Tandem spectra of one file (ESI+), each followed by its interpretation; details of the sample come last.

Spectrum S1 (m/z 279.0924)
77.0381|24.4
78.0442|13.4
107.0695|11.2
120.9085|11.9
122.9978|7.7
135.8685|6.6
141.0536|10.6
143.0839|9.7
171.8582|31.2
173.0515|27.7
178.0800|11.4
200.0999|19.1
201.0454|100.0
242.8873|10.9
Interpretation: [M+H]+ of C18H15OP, probably Triphenylphosphine oxide, O=P(c1ccccc1)(c1ccccc1)c1ccccc1. RT = 310 s

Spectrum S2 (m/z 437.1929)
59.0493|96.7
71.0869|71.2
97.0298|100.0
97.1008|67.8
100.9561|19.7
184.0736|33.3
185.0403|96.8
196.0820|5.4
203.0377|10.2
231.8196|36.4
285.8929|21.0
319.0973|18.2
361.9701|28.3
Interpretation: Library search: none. No confident formula. By mass alone: 97.1008 C7H13+, 59.0493 C3H7O+. RT = 316 s

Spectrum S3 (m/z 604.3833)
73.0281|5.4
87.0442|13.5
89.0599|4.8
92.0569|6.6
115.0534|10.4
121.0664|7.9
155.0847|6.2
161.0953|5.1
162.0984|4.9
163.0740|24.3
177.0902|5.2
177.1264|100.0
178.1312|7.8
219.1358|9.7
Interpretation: Tentatively Cc1cc(CCC(=O)OCCOCCOCCOC(=O)CCc2cc(C)c(O)c(C(C)(C)C)c2)cc(C(C)(C)C)c1O (C34H50O8, [M+NH4]+). Class: Benzene and substituted derivatives. RT = 315 s.
Peak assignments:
- 177.1264 C12H17O+
- 177.0902 C11H13O2+
- 163.0740 C10H11O2+
- 161.0953 C11H13O+
- 155.0847 C12H11+
- 115.0534 C9H7+
- 87.0442 C4H7O2+
- 73.0281 C3H5O2+
Ranked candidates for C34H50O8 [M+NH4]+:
- Cc1cc(CCC(=O)OCCOCCOCCOC(=O)CCc2cc(C)c(O)c(C(C)(C)C)c2)cc(C(C)(C)C)c1O, p=69%
- Cc1cc(CCC(=O)OCCOCCOCCOC(=O)CCc2cc(C)c(O)c(C(C)(C)C)c2)cc(CC(C)C)c1O, p=3%
- something else, p=28%

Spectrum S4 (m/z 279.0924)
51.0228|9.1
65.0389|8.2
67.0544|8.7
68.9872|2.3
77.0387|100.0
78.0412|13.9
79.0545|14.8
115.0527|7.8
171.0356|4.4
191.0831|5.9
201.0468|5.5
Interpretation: Ion formula C18H16OP+; adduct and structure open. RT = 311 s

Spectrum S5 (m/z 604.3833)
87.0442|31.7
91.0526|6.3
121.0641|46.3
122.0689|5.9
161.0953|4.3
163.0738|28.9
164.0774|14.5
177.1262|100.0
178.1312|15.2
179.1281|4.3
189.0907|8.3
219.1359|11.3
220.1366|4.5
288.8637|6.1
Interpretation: [M+NH4]+ of C34H50O8, probably Cc1cc(CCC(=O)OCCOCCOCCOC(=O)CCc2cc(C)c(O)c(C(C)(C)C)c2)cc(C(C)(C)C)c1O. Class: Benzene and substituted derivatives. RT = 316 s.
Peak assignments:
- 219.1359 C14H19O2+ (*C(=O)CCc1cc(C)c(O)c(C(C)(C)C)c1)
- 189.0907 C12H13O2+
- 177.1262 C12H17O+ (*Cc1cc(C)c(O)c(C(C)(C)C)c1)
- 163.0738 C10H11O2+
- 161.0953 C11H13O+
- 121.0641 C8H9O+
- 87.0442 C4H7O2+
Ranked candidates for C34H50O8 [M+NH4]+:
- Cc1cc(CCC(=O)OCCOCCOCCOC(=O)CCc2cc(C)c(O)c(C(C)(C)C)c2)cc(C(C)(C)C)c1O, p=71%
- Cc1cc(CCC(=O)OCCOCCOCCOC(=O)CCc2cc(C)c(O)c(C(C)(C)C)c2)cc(CC(C)C)c1O, p=3%
- something else, p=26%

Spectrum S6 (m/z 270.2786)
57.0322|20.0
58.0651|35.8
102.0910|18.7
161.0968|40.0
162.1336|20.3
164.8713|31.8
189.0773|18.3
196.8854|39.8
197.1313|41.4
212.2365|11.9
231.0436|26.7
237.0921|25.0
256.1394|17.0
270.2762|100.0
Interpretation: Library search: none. No confident formula. By mass alone: 58.0651 C3H8N+. RT = 313 s

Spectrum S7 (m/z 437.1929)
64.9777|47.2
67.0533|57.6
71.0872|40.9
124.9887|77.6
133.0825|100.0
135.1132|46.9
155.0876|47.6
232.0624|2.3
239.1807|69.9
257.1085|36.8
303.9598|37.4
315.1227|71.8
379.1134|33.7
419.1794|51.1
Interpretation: Ion formula probably C24H30NaO6+. This scan alone may not settle the call. RT = 307 s

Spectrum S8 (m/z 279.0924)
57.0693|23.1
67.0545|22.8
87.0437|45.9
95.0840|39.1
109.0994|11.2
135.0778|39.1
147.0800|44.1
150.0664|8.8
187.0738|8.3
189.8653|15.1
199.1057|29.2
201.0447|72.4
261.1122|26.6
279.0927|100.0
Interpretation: [M+H]+ of C18H15OP, probably Triphenylphosphine oxide, O=P(c1ccccc1)(c1ccccc1)c1ccccc1. RT = 309 s

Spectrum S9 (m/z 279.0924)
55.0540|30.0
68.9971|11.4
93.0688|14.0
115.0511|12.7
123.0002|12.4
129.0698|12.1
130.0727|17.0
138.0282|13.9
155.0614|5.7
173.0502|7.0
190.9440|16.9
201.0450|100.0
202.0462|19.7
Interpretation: [M+H]+ of C18H15OP, probably Triphenylphosphine oxide, O=P(c1ccccc1)(c1ccccc1)c1ccccc1. RT = 309 s

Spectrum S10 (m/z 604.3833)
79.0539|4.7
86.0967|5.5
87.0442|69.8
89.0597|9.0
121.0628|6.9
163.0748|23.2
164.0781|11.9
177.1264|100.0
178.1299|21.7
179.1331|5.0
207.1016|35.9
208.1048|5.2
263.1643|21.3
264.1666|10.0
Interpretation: [M+NH4]+ of C34H50O8, probably Cc1cc(CCC(=O)OCCOCCOCCOC(=O)CCc2cc(C)c(O)c(C(C)(C)C)c2)cc(C(C)(C)C)c1O. Class: Benzene and substituted derivatives. RT = 316 s.
Peak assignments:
- 263.1643 C16H23O3+ (*CCOC(=O)CCc1cc(C)c(O)c(C(C)(C)C)c1)
- 207.1016 C12H15O3+
- 177.1264 C12H17O+ (*Cc1cc(C)c(O)c(C(C)(C)C)c1)
- 163.0748 C10H11O2+
- 87.0442 C4H7O2+
- 79.0539 C6H7+
Ranked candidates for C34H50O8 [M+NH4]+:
- Cc1cc(CCC(=O)OCCOCCOCCOC(=O)CCc2cc(C)c(O)c(C(C)(C)C)c2)cc(C(C)(C)C)c1O, p=82%
- something else, p=18%

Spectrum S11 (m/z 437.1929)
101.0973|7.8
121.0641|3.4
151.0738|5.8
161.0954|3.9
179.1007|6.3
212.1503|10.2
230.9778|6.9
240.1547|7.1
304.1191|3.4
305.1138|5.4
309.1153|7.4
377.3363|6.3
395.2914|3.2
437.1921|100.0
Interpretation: Ion formula probably C24H30NaO6+. This scan alone may not settle the call. RT = 316 s

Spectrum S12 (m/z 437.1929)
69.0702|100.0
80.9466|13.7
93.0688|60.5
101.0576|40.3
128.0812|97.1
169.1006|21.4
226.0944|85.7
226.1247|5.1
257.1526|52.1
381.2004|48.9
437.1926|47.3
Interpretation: Ion formula probably C24H30NaO6+. This scan alone may not settle the call. RT = 315 s.
Peak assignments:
- 437.1926 C24H30NaO6+ (precursor)
- 381.2004 C22H30NaO4+ (C2O2 lost)
- 257.1526 C17H21O2+
- 226.0944 C13H15NaO2+•
- 169.1006 C13H13+
- 93.0688 C7H9+
- 69.0702 C5H9+
Ranked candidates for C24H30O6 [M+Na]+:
- Eplerenone, COC(=O)C1CC2=CC(=O)CCC2(C)C23OC2CC2(C)C(CCC24CCC(=O)O4)C13, p=27%
- something else, p=73%

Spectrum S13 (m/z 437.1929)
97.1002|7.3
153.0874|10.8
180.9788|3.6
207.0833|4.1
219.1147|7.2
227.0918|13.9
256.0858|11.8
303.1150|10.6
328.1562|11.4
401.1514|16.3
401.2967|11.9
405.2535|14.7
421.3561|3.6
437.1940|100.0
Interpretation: Ion formula probably C24H30NaO6+. This scan alone may not settle the call. RT = 312 s

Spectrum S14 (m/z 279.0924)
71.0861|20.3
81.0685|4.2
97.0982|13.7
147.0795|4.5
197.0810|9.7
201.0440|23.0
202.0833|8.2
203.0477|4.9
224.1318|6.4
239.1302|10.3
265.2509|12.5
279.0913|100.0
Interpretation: Ion formula probably C18H16OP+. RT = 308 s

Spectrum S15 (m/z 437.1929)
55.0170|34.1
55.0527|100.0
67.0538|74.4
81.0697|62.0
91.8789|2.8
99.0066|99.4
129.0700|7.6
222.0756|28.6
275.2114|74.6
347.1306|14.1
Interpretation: Ion formula probably C24H30NaO6+. This scan alone may not settle the call. RT = 313 s.
Peak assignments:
- 129.0700 C10H9+
- 99.0066 C4H3O3+
- 81.0697 C6H9+
- 67.0538 C5H7+
- 55.0170 C3H3O+
Ranked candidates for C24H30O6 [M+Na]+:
- Eplerenone, COC(=O)C1CC2=CC(=O)CCC2(C)C23OC2CC2(C)C(CCC24CCC(=O)O4)C13, p=27%
- something else, p=73%

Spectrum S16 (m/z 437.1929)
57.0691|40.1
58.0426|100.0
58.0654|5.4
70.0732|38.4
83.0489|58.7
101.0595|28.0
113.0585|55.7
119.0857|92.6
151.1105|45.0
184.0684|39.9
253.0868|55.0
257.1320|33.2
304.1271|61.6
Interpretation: Ion formula probably C24H30NaO6+. This scan alone may not settle the call. RT = 308 s.
Peak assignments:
- 304.1271 C15H21NaO5+•
- 151.1105 C10H15O+
- 119.0857 C9H11+
- 113.0585 C6H9O2+
- 101.0595 C5H9O2+
- 83.0489 C5H7O+
- 57.0691 C4H9+

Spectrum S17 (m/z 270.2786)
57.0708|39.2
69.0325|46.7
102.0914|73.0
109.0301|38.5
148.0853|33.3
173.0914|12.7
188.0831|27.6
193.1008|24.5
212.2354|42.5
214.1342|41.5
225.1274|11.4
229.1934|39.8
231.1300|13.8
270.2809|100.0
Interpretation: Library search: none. Tentative formulas, best first: C17H36NO+ 0.24. By mass alone: 102.0914 C5H12NO+. RT = 307 s

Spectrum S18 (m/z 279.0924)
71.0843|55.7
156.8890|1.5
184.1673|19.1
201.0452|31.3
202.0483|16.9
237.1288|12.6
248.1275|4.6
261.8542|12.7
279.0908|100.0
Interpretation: Ion formula probably C18H16OP+. RT = 311 s

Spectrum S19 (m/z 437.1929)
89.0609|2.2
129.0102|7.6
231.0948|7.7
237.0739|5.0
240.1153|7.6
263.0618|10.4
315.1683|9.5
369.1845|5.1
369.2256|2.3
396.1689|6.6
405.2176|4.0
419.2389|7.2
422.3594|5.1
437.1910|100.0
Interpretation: Ion formula probably C24H30NaO6+. This scan alone may not settle the call. RT = 307 s

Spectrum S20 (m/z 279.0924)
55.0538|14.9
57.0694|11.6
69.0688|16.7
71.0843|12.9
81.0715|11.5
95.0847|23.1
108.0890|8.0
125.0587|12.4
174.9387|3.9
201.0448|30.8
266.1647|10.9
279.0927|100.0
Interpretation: Ion formula probably C15H16N2NaS+. RT = 310 s.
Peak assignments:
- 279.0927 C15H16N2NaS+ (precursor)
- 201.0448 C9H10N2NaS+ (C6H6 lost)
- 95.0847 C7H11+
- 71.0843 C5H11+
- 69.0688 C5H9+
- 57.0694 C4H9+
- 55.0538 C4H7+
Ranked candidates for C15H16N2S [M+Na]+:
- 2-amino-5-methyl-4-(4-propylphenyl)thiophene-3-carbonitrile, CCCc1ccc(-c2c(C)sc(N)c2C#N)cc1, p=19%
- something else, p=81%

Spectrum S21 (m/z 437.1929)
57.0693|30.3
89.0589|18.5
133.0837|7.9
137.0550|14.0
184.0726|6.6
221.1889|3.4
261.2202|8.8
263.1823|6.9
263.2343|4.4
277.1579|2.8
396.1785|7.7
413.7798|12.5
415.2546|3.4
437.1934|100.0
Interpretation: Ion formula probably C24H30NaO6+. This scan alone may not settle the call. RT = 307 s

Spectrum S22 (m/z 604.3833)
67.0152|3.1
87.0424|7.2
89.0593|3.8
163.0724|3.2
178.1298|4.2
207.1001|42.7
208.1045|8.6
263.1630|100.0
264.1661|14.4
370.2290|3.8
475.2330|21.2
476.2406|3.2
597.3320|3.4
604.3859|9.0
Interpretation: [M+NH4]+ of C34H50O8, probably Cc1cc(CCC(=O)OCCOCCOCCOC(=O)CCc2cc(C)c(O)c(C(C)(C)C)c2)cc(C(C)(C)C)c1O. Class: Benzene and substituted derivatives. RT = 316 s.
Peak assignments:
- 604.3859 C34H54NO8+ (precursor)
- 475.2330 C26H35O8+
- 263.1630 C16H23O3+ (*CCOC(=O)CCc1cc(C)c(O)c(C(C)(C)C)c1)
- 207.1001 C12H15O3+
Ranked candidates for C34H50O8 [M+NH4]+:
- Cc1cc(CCC(=O)OCCOCCOCCOC(=O)CCc2cc(C)c(O)c(C(C)(C)C)c2)cc(C(C)(C)C)c1O, p=72%
- Cc1cc(O)c(C(C)(C)C)cc1CCC(=O)OCCOCCOCCOC(=O)CCc1cc(C(C)(C)C)c(O)cc1C, p=5%
- something else, p=23%

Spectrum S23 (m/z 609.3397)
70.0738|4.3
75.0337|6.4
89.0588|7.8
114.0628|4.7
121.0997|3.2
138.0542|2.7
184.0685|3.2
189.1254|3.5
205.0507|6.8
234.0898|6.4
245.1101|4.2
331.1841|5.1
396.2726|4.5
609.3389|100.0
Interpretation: Ion formula probably C34H50NaO8+. This scan alone may not settle the call. RT = 316 s

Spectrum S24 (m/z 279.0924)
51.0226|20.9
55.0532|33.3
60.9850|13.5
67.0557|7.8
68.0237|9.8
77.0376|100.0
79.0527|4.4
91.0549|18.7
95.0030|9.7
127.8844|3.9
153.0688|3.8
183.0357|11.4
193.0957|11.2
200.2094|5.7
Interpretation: Ion formula C18H16OP+; adduct and structure open. This scan alone may not settle the call. RT = 308 s

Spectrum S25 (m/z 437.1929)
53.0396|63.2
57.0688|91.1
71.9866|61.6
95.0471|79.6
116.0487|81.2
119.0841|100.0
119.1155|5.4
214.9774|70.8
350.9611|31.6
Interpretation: Ion formula probably C24H30NaO6+. This scan alone may not settle the call. RT = 312 s

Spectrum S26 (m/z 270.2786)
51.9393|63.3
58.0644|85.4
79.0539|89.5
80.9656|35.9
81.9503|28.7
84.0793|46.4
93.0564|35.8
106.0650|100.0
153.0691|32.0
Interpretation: Ion formula C17H36NO+; adduct and structure open. This scan alone may not settle the call. RT = 313 s

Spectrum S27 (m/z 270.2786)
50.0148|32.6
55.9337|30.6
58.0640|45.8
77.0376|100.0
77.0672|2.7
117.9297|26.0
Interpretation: Ion formula probably C17H36NO+. This scan alone may not settle the call. RT = 314 s

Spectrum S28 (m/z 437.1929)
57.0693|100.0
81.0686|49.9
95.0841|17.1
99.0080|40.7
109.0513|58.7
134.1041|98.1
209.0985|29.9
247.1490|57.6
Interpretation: Ion formula probably C24H30NaO6+. This scan alone may not settle the call. RT = 309 s

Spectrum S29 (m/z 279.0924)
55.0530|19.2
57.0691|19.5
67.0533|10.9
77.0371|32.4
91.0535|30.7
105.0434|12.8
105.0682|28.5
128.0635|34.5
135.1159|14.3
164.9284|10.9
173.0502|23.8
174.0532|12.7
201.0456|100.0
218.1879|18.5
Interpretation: [M+H]+ of C18H15OP, probably Triphenylphosphine oxide, O=P(c1ccccc1)(c1ccccc1)c1ccccc1. RT = 311 s

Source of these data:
Sample origin: Tunicata
Instrument: 6545 Q-TOF LC/MS
Preparation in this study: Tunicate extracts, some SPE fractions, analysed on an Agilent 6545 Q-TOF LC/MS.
Material: tunicate
Method: Agilent 6545 Q-TOF LC/MS
Project: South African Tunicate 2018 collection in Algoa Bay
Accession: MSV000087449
